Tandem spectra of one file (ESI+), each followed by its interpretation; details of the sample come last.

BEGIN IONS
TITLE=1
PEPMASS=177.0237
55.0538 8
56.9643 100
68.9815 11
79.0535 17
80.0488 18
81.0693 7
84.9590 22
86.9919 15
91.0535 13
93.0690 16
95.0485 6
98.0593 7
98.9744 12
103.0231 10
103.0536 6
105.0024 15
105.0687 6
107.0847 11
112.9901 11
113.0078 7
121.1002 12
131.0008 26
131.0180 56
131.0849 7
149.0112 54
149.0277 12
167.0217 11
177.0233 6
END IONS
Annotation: Precursor loses CO to 149.0277, CH2O2 to 131.0180, C2H2O3 to 103.0231. Low-mass fragments fit 103.0536 C8H7+. Retention 0.8 min.

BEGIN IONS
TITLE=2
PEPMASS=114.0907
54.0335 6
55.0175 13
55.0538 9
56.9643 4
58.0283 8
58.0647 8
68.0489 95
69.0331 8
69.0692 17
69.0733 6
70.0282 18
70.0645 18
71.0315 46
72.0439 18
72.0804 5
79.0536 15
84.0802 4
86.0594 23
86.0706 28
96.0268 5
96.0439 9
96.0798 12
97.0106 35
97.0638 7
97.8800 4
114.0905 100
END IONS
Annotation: Likely formula C6H11NO ([M+H]+, ion C6H12NO+). Estimated probability 0.71. Retention 0.8 min.
Candidates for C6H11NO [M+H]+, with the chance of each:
  Caprolactam, OC1=NCCCCC1: 0.32
  2-imino-4-methylpentanal, CC(C)CC(=N)C=O: 0.05
  2-iminohexanal, CCCCC(=N)C=O: 0.05
  not listed: 0.58

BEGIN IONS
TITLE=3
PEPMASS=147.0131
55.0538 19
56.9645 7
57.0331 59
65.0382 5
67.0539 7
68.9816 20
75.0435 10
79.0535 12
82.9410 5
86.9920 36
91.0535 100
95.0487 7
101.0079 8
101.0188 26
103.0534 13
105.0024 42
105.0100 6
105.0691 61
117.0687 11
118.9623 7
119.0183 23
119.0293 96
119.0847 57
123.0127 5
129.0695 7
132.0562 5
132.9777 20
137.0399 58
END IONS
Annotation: Precursor loses CO to 119.0183, C2H2O to 105.0024, C2H4O2 to 86.9920. Retention 0.8 min.

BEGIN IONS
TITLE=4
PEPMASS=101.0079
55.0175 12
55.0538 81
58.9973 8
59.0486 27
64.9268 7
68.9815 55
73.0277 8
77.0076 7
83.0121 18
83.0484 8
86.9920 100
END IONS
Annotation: Likely magnesium adduct ion: MgC2H5O3+. A better scan would help confirm this. Estimated probability 0.95. Retention 0.8 min.

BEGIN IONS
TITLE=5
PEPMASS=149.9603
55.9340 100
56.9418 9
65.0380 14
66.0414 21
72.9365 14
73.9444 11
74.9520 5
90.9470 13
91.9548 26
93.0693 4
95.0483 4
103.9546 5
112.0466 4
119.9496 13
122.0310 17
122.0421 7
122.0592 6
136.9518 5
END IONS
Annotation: Likely iron adduct ion: FeC2H6O4+. Estimated probability 0.97. Retention 0.8 min.

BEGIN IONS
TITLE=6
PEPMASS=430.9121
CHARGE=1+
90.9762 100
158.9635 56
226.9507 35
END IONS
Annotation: Likely salt cluster ion: C6H6O12Na7+. Estimated probability 0.84. Retention 0.9 min.

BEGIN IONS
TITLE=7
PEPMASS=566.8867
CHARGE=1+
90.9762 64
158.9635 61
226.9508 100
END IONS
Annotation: Likely inorganic or metal-containing ion. Estimated probability 0.80. Retention 0.9 min.

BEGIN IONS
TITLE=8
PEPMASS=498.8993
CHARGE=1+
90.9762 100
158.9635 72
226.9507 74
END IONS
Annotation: Likely salt cluster ion: C7H3O10F6Na6+. Estimated probability 0.96. Retention 0.9 min.

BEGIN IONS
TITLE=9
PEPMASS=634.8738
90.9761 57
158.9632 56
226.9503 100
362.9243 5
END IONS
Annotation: Likely inorganic or metal-containing ion. Estimated probability 0.80. Retention 0.9 min.

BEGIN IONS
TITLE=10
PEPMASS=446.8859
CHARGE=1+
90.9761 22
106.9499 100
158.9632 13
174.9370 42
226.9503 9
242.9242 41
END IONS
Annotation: Likely inorganic or metal-containing ion. Estimated probability 0.80. Retention 0.9 min.

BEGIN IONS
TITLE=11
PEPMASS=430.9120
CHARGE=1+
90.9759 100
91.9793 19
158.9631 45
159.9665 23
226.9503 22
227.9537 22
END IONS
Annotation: Likely salt cluster ion: C6H6O12Na7+. Estimated probability 0.84. Retention 0.9 min.

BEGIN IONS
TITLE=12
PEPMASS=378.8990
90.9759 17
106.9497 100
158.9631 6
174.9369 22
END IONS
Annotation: Likely inorganic or metal-containing ion. Estimated probability 0.80. Retention 0.9 min.

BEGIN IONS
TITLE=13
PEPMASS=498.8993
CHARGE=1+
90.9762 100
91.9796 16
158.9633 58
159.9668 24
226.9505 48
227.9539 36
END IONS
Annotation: Likely salt cluster ion: C7H3O10F6Na6+. Estimated probability 0.96. Retention 0.9 min.

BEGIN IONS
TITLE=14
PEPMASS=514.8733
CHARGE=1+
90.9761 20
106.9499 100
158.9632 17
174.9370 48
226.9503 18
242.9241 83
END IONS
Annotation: Likely inorganic or metal-containing ion. Estimated probability 0.80. Retention 0.9 min.

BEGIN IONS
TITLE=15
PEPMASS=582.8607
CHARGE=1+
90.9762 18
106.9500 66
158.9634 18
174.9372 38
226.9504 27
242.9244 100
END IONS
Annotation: Likely inorganic or metal-containing ion. Estimated probability 0.80. Retention 0.9 min.

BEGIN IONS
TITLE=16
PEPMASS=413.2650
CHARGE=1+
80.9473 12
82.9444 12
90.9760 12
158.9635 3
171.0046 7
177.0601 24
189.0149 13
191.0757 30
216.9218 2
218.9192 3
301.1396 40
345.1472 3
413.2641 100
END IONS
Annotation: Tentatively Diisooctyl phthalate, CC(C)CCCCCOC(=O)c1ccccc1C(=O)OCCCCCC(C)C or a related isomer (C24H38O4, [M+Na]+). Retention 0.9 min.

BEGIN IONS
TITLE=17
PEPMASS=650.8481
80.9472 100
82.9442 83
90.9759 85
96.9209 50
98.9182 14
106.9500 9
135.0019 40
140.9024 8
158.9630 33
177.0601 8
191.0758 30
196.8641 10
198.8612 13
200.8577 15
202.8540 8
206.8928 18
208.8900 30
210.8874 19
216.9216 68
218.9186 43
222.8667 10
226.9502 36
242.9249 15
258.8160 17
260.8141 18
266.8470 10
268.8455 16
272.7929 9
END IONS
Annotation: Likely inorganic or metal-containing ion. Estimated probability 0.80. Retention 0.9 min.

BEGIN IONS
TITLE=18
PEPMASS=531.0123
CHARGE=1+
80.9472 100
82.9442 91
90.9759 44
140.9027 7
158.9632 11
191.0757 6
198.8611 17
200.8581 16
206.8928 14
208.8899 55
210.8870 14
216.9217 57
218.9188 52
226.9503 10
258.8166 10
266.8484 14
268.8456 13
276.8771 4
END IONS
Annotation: Likely inorganic or metal-containing ion. Estimated probability 0.80. Retention 0.9 min.

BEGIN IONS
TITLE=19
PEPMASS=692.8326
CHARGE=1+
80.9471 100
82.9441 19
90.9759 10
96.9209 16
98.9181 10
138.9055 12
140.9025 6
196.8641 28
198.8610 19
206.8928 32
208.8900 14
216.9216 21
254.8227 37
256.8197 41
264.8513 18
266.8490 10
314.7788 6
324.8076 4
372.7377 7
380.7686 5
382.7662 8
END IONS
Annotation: Likely inorganic or metal-containing ion. Estimated probability 0.80. Retention 1.0 min.

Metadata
Species: Homo sapiens
Mass spectrometer: Orbitrap Fusion Lumos
Preparation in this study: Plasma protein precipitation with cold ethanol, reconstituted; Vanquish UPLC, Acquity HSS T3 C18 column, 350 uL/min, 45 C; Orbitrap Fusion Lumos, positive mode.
Sample metadata: material: plasma (NIST RM 8231 suite); method: C18 HSS T3, positive mode; extract: cold ethanol protein precipitation; group: suite 2 material B
Dataset: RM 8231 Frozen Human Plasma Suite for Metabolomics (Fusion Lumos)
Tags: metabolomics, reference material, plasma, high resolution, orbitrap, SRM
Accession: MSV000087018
